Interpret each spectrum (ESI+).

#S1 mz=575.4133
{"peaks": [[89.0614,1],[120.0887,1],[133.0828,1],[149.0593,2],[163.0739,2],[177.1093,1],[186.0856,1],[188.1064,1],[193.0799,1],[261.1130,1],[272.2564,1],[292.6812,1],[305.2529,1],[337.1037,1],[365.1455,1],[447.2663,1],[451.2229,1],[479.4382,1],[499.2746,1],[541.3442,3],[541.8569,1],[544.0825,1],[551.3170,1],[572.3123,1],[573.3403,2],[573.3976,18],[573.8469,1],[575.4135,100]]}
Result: Best ion formula, uncertain: C29H60NaO9+. This ion alone may not settle the call. RT = 6.4 min

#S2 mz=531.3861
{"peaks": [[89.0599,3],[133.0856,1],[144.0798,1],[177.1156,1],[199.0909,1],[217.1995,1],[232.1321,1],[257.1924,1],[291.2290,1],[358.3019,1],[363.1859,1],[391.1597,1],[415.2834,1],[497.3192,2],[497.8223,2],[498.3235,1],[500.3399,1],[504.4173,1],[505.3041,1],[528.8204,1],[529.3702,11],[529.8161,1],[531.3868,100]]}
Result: Best ion formula, uncertain: C27H56NaO8+. This ion alone may not settle the call. RT = 6.4 min

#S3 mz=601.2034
{"peaks": [[89.0598,2,"C4H9O2+"],[134.0878,1],[139.1086,1,"C7H16NaO+"],[144.0770,1],[149.0587,1,"C9H9O2+"],[149.1312,1],[171.0040,1],[199.0948,1],[213.1884,1],[222.1546,1],[233.0787,11,"C11H14NaO4+"],[234.0795,3],[247.2439,2],[257.1325,1,"C20H17+"],[261.1105,1],[265.1494,1],[265.2535,2],[283.2648,9],[284.2643,2],[323.2609,1],[381.0931,19,"C19H18NaO7+"],[382.0964,2],[479.1646,7,"C25H28NaO8+"],[480.1745,3],[481.1709,1],[563.3482,1],[592.9396,1],[601.2043,100,"C32H34NaO10+ (precursor)"]]}
Result: Best ion formula, uncertain: C32H34NaO10+. This scan alone may not settle the call. Confidence 0.65. RT = 6.4 min

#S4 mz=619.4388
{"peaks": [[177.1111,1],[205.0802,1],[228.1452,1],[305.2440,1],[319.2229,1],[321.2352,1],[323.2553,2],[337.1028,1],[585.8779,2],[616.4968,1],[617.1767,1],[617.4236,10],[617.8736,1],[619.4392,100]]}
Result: Best ion formula, uncertain: C31H64NaO10+. This ion alone may not settle the call. RT = 6.4 min

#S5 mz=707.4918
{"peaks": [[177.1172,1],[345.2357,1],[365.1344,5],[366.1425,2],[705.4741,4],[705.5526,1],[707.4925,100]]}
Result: Best ion formula, uncertain: C35H72NaO12+. This ion alone may not settle the call. RT = 6.4 min

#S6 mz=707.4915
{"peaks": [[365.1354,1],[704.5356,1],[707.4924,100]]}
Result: Best ion formula, uncertain: C35H72NaO12+. This ion alone may not settle the call. RT = 6.5 min

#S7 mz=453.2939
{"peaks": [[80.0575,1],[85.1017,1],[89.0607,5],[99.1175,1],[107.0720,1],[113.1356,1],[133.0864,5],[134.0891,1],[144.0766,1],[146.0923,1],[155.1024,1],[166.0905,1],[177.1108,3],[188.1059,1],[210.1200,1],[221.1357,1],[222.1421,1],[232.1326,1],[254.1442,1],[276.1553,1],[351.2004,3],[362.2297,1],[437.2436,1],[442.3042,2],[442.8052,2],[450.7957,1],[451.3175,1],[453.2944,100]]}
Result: Neutral losses: C3H9NO2 to 362.2297. Fragments with one fitting formula: 133.0864 C6H13O3+, 99.1175 C7H15+, 85.1017 C6H13+. RT = 6.5 min

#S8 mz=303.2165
{"peaks": [[89.0234,90,"C3H5O3+"],[90.0273,3],[145.0856,100,"C7H13O3+"],[146.0890,8],[201.1483,15,"C11H21O3+"],[219.1592,6,"C11H23O4+"]]}
Result: Likely dibutyl 2-butoxybutanedioate, CCCCOC(=O)CC(OCCCC)C(=O)OCCCC (C16H30O5, [M+H]+). Confidence 0.72. RT = 6.6 min.
Chance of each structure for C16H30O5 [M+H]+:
dibutyl 2-butoxybutanedioate, CCCCOC(=O)CC(OCCCC)C(=O)OCCCC (0.72)
bis(2-methylpropyl) 2-(2-methylpropoxy)butanedioate, CC(C)COC(=O)CC(OCC(C)C)C(=O)OCC(C)C (0.03)
none of these (0.25)

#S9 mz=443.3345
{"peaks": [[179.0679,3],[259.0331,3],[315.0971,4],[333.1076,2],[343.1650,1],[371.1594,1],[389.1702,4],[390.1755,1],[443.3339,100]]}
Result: Best ion formula, uncertain: C23H48NaO6+. This ion alone may not settle the call. RT = 6.6 min

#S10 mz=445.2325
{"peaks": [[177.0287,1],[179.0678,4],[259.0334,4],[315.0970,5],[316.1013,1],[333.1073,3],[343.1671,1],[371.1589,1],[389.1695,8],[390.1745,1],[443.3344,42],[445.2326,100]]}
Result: Best ion formula, uncertain: C20H39NaO7P+. RT = 6.6 min

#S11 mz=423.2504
{"peaks": [[134.9838,16,"C3H4O4P+"],[152.9947,36,"C3H6O5P+"],[162.9790,26,"C4H4O5P+"],[180.9895,100,"C4H6O6P+"],[181.9928,4],[199.0002,23,"C4H8O7P+"],[237.0519,24,"C8H14O6P+"],[255.0629,5,"C8H16O7P+"],[293.1140,15,"C12H22O6P+"],[294.1185,2],[311.1258,13,"C12H24O7P+"],[349.1774,9,"C16H30O6P+"],[367.1880,18,"C16H32O7P+"],[423.2507,20,"C20H40O7P+ (precursor)"]]}
Result: Likely dibutyl 2-dibutoxyphosphorylbutanedioate, CCCCOC(=O)CC(C(=O)OCCCC)P(=O)(OCCCC)OCCCC (C20H39O7P, [M+H]+). Confidence 0.76. RT = 6.6 min.
Chance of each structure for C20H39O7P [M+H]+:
dibutyl 2-dibutoxyphosphorylbutanedioate, CCCCOC(=O)CC(C(=O)OCCCC)P(=O)(OCCCC)OCCCC (0.76)
none of these (0.24)

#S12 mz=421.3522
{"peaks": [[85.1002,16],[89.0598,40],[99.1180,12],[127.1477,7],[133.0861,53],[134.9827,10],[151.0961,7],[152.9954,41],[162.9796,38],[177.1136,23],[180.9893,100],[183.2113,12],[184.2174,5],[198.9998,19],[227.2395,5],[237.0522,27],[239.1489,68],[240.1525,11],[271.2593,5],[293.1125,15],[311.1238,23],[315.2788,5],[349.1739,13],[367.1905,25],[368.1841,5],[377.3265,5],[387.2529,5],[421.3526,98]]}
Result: Likely formula C23H48O6 ([M+H]+, ion C23H49O6+). RT = 6.7 min

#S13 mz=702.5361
{"peaks": [[85.1016,4,"C6H13+"],[87.0463,2],[89.0598,16,"C4H9O2+"],[90.0634,1],[99.1147,2],[113.1301,2],[133.0859,15,"C6H13O3+"],[134.0889,2],[177.1117,7,"C8H17O4+"],[178.1194,2],[183.2104,1,"C13H27+"],[184.2152,1],[221.1332,1,"C17H17+"],[271.2620,1,"C17H35O2+"],[315.2818,2],[355.2844,1,"C21H39O4+"],[365.1390,3],[366.1420,1],[503.3116,2],[641.4852,1,"C33H69O11+"],[642.4879,1],[685.5108,11,"C35H73O12+"],[686.5113,5],[687.5027,1],[699.4258,1],[700.4485,2],[700.5194,1],[702.5353,100,"C35H76NO12+ (precursor)"]]}
Result: [M+NH4]+ of C35H72O12; a weak lead is CCCCCCCCCCCCCOCCOCCOCCOCCOCCOCCOCCOCCOCCOCCOCCO or something close to it. Likely class: Organooxygen compounds. Confidence 0.51. RT = 6.7 min.
Chance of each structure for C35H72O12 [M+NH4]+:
CCCCCCCCCCCCCOCCOCCOCCOCCOCCOCCOCCOCCOCCOCCOCCO (0.41)
CC(C)CCCCCCCCCCOCCOCCOCCOCCOCCOCCOCCOCCOCCOCCOCCO (0.07)
none of these (0.52)

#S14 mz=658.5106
{"peaks": [[85.1012,3,"C6H13+"],[87.0445,2,"C4H7O2+"],[89.0594,20,"C4H9O2+"],[97.1020,2,"C7H13+"],[100.1228,2],[111.1168,2,"C8H15+"],[113.1327,2,"C8H17+"],[117.0901,1,"C6H13O2+"],[127.1491,1],[133.0846,20],[135.0961,1],[161.1129,1],[177.1116,10,"C8H17O4+"],[183.2111,3,"C13H27+"],[221.1359,2],[265.1614,2],[271.2598,1],[355.2822,1,"C21H39O4+"],[459.2800,2,"C20H43O11+"],[509.4105,1],[641.4129,1],[641.4826,16,"C33H69O11+"],[642.4860,8],[643.4940,1],[655.3972,3],[656.4198,1],[656.4898,1],[658.5107,100,"C33H72NO11+ (precursor)"]]}
Result: [M+NH4]+ of C33H68O11; a weak lead is C13-Alcohol-10-ethoxylate, CCCCCCCCCCCCCOCCOCCOCCOCCOCCOCCOCCOCCOCCOCCO or something close to it. Likely class: Organooxygen compounds. Confidence 0.52. RT = 6.7 min.
Chance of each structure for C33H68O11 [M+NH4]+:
C13-Alcohol-10-ethoxylate, CCCCCCCCCCCCCOCCOCCOCCOCCOCCOCCOCCOCCOCCOCCO (0.40)
CC(C)CCCCCCCCCCOCCOCCOCCOCCOCCOCCOCCOCCOCCOCCO (0.07)
none of these (0.53)

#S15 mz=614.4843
{"peaks": [[85.1004,2,"C6H13+"],[89.0597,9,"C4H9O2+"],[99.1177,1,"C7H15+"],[113.1321,1],[117.0919,1],[133.0859,15,"C6H13O3+"],[141.1640,1],[175.0985,1],[177.1134,5],[183.2107,3,"C13H27+"],[221.1366,2],[227.2359,1],[265.1647,1],[271.2645,2],[309.1942,1],[311.2519,1],[315.2860,1],[327.2036,1],[415.2584,3],[553.4293,2,"C29H61O9+"],[597.3931,1],[597.4560,27,"C31H65O10+"],[598.4596,8],[599.4683,1],[611.3747,1],[612.3760,1],[612.9194,1],[614.4852,100,"C31H68NO10+ (precursor)"]]}
Result: [M+NH4]+ of C31H64O10; a weak lead is CCCCCCCCCCCCCOCCOCCOCCOCCOCCOCCOCCOCCOCCO or something close to it. Likely class: Organooxygen compounds. Confidence 0.51. RT = 6.7 min.
Chance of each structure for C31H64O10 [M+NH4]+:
CCCCCCCCCCCCCOCCOCCOCCOCCOCCOCCOCCOCCOCCO (0.37)
CC(C)CCCCCCCCCCOCCOCCOCCOCCOCCOCCOCCOCCOCCO (0.06)
CCCCCCCCCCC(C)COCCOCCOCCOCCOCCOCCOCCOCCOCCO (0.04)
none of these (0.53)

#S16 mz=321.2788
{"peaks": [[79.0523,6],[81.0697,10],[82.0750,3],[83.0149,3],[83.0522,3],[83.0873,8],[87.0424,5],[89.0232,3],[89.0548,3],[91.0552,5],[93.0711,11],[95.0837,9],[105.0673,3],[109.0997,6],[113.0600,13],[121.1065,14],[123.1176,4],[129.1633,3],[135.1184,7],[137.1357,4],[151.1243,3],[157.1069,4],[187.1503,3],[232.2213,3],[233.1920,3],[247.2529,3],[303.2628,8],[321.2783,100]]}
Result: Composition C21H37O2+; not identified further. RT = 6.7 min

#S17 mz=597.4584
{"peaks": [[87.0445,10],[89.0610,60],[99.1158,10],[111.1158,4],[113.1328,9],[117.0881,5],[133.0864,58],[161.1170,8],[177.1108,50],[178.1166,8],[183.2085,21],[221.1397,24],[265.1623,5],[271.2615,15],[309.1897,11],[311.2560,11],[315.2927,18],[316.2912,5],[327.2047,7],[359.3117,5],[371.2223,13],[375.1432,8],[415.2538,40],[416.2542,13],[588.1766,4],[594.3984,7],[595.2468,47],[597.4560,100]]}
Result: Best ion formula, uncertain: C31H65O10+. RT = 6.7 min

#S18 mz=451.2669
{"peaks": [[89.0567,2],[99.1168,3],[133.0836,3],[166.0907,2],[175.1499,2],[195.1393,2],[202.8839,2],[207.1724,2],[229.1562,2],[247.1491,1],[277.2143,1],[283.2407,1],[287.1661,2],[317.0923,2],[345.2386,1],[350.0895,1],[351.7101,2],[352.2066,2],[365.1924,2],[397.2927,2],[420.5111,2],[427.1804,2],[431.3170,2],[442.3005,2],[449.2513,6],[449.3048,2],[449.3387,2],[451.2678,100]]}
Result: Fragments with one fitting formula: 99.1168 C7H15+. RT = 6.8 min

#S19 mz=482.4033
{"peaks": [[85.0998,9],[89.0595,26],[90.0622,5],[99.1133,2],[113.1293,3],[117.0911,2],[123.1169,2],[127.1488,3],[133.0861,26],[177.1111,15],[183.2105,4,"C13H27+"],[195.1229,5,"C8H19O5+"],[221.1386,5],[271.2639,5],[283.1736,30,"C12H27O7+"],[284.1807,3],[315.2913,4],[465.3778,100,"C25H53O7+"],[466.3284,2],[466.3825,29],[482.4052,45,"C25H56NO7+ (precursor)"]]}
Result: Likely formula C25H52O7 ([M+NH4]+, ion C25H56NO7+). Likely class: Organooxygen compounds. Confidence 0.89. RT = 6.8 min.
Chance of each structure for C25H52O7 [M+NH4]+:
CCCCCCCCCCCCCOCCOCCOCCOCCOCCOCCO (0.33)
CC(C)CCCCCCCCCCOCCOCCOCCOCCOCCOCCO (0.15)
none of these (0.52)

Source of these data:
Species: Homo sapiens
Instrument: maXis
Sample metadata: material: feces
Study: Danone fermentation study
MassIVE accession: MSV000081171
